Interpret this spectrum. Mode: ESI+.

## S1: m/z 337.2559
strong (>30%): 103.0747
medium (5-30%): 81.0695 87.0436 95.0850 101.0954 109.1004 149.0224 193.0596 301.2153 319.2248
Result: Ranked ion formulas (unconfirmed): C17H37O6+ (79% of fragment height). The first would be C17H36O6 as [M+H]+. Under C17H37O6+: main product ions: 109.1004 C8H13+, 103.0747 C5H11O2+, 101.0954 C6H13O+, 95.0850 C7H11+, 87.0436 C4H7O2+, 81.0695 C6H9+. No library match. Retention 9.7 min.

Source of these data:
Source given for the study: environmental samples
Instrument: Q Exactive
Bloom: 2
Material: sea spray aerosol
Time: time point A
Setting: BEAST 2018 mesocosm experiment
Dataset: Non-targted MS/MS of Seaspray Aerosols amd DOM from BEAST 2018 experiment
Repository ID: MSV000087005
